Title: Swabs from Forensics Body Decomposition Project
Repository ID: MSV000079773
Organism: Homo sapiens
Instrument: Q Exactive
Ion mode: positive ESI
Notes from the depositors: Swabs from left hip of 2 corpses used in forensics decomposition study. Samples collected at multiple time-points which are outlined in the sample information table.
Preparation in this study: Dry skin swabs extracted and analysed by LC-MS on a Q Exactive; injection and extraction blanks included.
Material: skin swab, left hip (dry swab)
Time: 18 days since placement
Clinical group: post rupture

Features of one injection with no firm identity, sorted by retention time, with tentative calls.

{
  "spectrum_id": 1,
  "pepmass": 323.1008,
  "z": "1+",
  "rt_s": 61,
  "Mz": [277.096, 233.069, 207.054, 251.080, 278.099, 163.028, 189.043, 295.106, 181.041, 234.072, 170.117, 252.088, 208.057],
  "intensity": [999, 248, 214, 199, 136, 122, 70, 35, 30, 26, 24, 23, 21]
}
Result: Likely metal adduct ion. Confidence 0.51.

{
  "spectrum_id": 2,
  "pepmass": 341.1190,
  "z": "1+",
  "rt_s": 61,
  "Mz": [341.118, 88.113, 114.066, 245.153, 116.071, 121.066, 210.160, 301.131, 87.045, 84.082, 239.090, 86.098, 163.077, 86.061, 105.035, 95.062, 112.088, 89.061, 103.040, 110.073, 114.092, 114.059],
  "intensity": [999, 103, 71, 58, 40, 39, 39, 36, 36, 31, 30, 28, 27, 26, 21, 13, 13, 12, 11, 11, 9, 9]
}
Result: Low-mass fragments fit 116.071 C5H10NO2+, 114.092 C6H12NO+, 114.066 C4H8N3O+, 88.113 C5H14N+. No confident formula. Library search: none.

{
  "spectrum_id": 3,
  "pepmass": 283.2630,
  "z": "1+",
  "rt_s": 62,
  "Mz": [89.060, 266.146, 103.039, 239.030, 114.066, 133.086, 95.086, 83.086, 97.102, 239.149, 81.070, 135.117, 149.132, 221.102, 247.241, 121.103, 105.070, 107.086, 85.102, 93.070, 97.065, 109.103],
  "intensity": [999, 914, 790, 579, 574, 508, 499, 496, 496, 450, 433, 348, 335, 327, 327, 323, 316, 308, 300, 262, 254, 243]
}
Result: Precursor loses 2 H2O to 247.241. Low-mass fragments fit 97.102 C7H13+, 97.065 C6H9O+, 95.086 C7H11+, 89.060 C4H9O2+, 85.102 C6H13+, 83.086 C6H11+, 81.070 C6H9+. No confident formula. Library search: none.

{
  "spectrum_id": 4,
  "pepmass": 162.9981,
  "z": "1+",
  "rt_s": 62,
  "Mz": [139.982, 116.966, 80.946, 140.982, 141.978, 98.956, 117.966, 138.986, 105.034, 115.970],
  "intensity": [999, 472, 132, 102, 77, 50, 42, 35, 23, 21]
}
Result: Likely inorganic or metal-containing ion. Confidence 0.80.

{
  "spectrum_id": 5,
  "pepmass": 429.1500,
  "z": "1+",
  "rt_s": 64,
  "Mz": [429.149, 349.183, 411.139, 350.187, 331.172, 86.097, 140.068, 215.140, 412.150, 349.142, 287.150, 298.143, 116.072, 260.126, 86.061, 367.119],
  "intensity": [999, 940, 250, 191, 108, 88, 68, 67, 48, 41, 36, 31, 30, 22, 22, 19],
  "assignment": ["C14H31NaO11P+ (precursor)", "C14H30NaO8+ (HPO3 lost)", "C14H29NaO10P+ (H2O lost)", "", "C14H28NaO7+ (H3PO4 lost)", "", "", "", "", "", "", "", "", "", "", ""]
}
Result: Ion formula probably C14H31NaO11P+. Another ion of the same compound would help confirm this. Confidence 0.71.

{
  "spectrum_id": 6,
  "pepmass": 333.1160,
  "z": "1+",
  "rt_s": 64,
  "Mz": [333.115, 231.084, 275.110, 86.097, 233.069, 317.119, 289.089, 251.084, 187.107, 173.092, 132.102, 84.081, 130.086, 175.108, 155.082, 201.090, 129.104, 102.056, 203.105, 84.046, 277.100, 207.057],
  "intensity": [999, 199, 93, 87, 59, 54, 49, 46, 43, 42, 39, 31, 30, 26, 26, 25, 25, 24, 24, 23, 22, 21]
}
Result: Likely metal adduct ion. Confidence 0.55.

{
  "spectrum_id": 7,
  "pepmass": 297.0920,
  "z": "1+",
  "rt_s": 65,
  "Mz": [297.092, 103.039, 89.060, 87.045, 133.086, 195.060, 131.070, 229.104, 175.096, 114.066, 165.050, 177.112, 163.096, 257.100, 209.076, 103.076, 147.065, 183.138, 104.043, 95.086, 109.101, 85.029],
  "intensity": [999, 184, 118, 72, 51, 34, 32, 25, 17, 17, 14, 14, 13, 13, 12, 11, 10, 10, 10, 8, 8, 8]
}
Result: Low-mass fragments fit 131.070 C6H11O3+, 114.066 C4H8N3O+, 103.076 C5H11O2+, 103.039 C4H7O3+, 89.060 C4H9O2+, 87.045 C4H7O2+. Tentative formulas, best first: C11H22O5PS+ (84% of fragment height); C9H17N2O9+ (73% of fragment height). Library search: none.

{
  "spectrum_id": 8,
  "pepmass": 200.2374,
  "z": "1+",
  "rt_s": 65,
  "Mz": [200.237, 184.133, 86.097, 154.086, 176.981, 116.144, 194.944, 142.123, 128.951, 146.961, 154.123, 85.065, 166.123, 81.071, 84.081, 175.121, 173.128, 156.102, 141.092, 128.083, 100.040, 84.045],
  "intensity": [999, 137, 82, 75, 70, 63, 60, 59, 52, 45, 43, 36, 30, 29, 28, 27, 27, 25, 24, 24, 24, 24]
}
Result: Likely inorganic or metal-containing ion. This scan alone may not settle the call. Confidence 0.78.

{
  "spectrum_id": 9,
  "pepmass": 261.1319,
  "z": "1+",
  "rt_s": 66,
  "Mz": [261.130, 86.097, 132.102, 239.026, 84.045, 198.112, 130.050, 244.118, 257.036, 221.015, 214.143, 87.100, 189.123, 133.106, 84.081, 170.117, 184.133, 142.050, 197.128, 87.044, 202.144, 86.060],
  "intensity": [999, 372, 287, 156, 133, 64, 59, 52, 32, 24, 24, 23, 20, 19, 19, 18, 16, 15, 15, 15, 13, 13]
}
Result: Low-mass fragments fit 86.097 C5H12N+, 84.081 C5H10N+, 84.045 C4H6NO+. No confident formula. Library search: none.

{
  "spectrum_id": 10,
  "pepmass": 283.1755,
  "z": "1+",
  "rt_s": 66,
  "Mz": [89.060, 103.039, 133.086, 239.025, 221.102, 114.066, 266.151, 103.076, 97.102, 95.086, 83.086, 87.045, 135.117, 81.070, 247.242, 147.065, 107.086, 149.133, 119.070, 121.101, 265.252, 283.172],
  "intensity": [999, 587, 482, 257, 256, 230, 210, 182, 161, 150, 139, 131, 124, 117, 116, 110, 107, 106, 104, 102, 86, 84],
  "assignment": ["C4H9O2+", "C4H7O3+", "C6H13O3+", "", "C9H17O6+ (C3H10O lost)", "", "", "C5H11O2+", "C7H13+", "C7H11+", "C6H11+", "C4H7O2+", "C10H15+", "C6H9+", "", "C6H11O4+", "C8H11+", "C11H17+", "C5H11O3+", "", "", "C12H27O7+ (precursor)"]
}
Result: Tentatively Hexaethylene glycol, OCCOCCOCCOCCOCCOCCO (C12H26O7, [M+H]+). Confidence 0.58.
Chance of each structure for C12H26O7 [M+H]+: 58% Hexaethylene glycol, OCCOCCOCCOCCOCCOCCO; 42% other

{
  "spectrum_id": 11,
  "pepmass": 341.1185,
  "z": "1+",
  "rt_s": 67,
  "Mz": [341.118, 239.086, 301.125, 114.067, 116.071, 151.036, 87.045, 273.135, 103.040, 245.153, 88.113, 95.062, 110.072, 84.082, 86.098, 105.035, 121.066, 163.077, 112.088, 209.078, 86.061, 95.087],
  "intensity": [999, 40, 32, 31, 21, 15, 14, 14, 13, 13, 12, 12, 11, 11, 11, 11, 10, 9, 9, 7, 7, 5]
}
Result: Precursor loses C5H8O4 to 209.078. Low-mass fragments fit 116.071 C5H10NO2+, 114.067 C4H8N3O+. No confident formula. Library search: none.

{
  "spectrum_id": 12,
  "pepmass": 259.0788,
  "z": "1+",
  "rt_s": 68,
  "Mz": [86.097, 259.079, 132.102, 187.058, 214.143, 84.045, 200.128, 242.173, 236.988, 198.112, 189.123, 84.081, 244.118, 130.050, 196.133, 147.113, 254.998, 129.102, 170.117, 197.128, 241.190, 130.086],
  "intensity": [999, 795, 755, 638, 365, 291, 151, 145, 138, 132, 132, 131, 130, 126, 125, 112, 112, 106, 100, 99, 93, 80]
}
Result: Low-mass fragments fit 130.050 C5H8NO3+, 84.081 C5H10N+, 84.045 C4H6NO+. No confident formula. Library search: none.

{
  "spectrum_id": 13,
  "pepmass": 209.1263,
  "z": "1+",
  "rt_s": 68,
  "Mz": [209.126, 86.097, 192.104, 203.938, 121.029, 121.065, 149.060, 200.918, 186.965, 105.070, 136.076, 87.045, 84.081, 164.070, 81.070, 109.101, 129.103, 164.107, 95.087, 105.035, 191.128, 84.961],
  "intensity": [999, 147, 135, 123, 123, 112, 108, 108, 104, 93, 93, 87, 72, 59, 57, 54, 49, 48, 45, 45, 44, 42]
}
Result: Ion formula probably C9H18N2NaO2+. Another ion of the same compound would help confirm this.

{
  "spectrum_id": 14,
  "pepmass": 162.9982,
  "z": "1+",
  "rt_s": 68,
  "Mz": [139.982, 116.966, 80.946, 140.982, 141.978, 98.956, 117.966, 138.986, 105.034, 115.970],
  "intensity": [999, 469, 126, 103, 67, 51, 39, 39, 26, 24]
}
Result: Likely inorganic or metal-containing ion. Confidence 0.80.

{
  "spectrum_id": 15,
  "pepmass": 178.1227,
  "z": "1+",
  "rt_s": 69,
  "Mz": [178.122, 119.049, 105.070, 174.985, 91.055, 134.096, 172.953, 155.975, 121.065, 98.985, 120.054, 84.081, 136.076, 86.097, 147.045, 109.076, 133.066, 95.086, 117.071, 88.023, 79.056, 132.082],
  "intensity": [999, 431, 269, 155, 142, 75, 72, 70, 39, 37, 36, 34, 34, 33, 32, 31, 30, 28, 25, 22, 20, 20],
  "assignment": ["C11H16NO+ (precursor)", "C8H7O+ (C3H9N lost)", "C8H9+ (C3H7NO lost)", "", "C7H7+ (C4H9NO lost)", "C9H12N+ (C2H4O lost)", "", "", "C8H9O+ (C3H7N lost)", "", "", "C5H10N+ (C6H6O lost)", "C8H10NO+ (C3H6 lost)", "C5H12N+ (C6H4O lost)", "", "", "", "C7H11+ (C4H5NO lost)", "", "", "", ""]
}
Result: Likely formula C11H15NO ([M+H]+, ion C11H16NO+). Confidence 0.80.

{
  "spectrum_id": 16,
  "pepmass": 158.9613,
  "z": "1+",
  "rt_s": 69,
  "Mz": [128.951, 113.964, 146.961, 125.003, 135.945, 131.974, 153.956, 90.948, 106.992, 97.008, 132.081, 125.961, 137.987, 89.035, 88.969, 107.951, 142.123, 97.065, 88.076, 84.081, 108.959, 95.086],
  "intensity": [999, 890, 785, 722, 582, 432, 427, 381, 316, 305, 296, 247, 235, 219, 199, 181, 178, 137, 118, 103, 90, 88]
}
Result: Likely inorganic or metal-containing ion. Confidence 0.80.

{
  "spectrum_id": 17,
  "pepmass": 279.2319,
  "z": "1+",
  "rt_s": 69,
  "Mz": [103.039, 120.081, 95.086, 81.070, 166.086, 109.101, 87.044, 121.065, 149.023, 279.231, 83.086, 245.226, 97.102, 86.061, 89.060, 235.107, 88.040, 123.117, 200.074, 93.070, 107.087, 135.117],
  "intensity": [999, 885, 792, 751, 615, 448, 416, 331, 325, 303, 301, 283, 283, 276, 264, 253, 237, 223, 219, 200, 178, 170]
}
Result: Low-mass fragments fit 135.117 C10H15+, 123.117 C9H15+, 121.065 C8H9O+, 109.101 C8H13+, 97.102 C7H13+, 95.086 C7H11+, 93.070 C7H9+, 89.060 C4H9O2+, 87.044 C4H7O2+, 83.086 C6H11+, 81.070 C6H9+. No confident formula. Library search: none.

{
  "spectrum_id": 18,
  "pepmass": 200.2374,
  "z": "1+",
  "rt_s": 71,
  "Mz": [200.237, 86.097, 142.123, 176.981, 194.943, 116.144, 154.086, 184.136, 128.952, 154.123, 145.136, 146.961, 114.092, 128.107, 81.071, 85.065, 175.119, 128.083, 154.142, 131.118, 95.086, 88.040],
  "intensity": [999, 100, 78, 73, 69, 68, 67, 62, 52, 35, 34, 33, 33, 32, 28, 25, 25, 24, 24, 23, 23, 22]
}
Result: Likely inorganic or metal-containing ion. This scan alone may not settle the call. Confidence 0.78.

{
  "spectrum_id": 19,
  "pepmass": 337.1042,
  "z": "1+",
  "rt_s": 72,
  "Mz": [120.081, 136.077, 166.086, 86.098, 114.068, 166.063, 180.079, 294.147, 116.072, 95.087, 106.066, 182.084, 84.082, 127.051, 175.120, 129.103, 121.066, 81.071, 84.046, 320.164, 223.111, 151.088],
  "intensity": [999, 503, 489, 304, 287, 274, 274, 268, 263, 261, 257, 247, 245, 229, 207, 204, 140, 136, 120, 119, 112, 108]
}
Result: Low-mass fragments fit 129.103 C6H13N2O+, 120.081 C8H10N+. No confident formula. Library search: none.

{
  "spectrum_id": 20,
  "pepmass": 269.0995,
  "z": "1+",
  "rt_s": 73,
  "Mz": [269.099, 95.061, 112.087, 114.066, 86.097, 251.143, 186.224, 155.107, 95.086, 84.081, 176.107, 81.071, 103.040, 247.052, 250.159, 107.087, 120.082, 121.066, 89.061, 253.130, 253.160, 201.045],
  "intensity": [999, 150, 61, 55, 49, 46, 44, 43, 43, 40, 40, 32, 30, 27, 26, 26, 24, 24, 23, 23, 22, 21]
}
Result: Low-mass fragments fit 114.066 C4H8N3O+, 112.087 C5H10N3+, 95.086 C7H11+, 95.061 C5H7N2+, 86.097 C5H12N+. No confident formula. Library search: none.

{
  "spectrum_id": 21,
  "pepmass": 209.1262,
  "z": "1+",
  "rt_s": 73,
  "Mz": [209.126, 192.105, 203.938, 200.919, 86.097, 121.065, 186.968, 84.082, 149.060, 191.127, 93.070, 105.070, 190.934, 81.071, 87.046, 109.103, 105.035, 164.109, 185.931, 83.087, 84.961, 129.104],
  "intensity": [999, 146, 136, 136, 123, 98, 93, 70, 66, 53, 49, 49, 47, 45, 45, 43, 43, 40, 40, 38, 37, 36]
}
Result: Composition C9H18N2NaO2+; not identified further. Another ion of the same compound would help confirm this.

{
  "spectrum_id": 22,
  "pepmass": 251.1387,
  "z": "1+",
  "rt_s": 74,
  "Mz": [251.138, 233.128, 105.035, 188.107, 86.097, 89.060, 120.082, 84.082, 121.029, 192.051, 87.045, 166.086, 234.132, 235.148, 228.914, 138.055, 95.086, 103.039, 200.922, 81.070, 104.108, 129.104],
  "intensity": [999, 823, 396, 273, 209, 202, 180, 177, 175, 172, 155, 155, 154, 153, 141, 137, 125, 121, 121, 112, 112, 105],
  "assignment": ["C13H19N2O3+ (precursor)", "C13H17N2O2+ (H2O lost)", "", "C12H14NO+ (CH5NO2 lost)", "C5H12N+", "", "", "", "C7H5O2+", "", "C4H7O2+", "C9H12NO2+ (C4H7NO lost)", "", "", "", "C7H8NO2+", "C7H11+", "C4H7O3+", "", "C6H9+", "", ""]
}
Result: Likely formula C13H18N2O3 ([M+H]+, ion C13H19N2O3+). Confidence 0.71.
Chance of each structure for C13H18N2O3 [M+H]+: 31% 2-amino-6-(phenylformamido)hexanoic acid, NC(CCCCNC(=O)c1ccccc1)C(=O)O; 28% 6-amino-2-benzamidohexanoic acid, NCCCCC(NC(=O)c1ccccc1)C(=O)O; 41% other
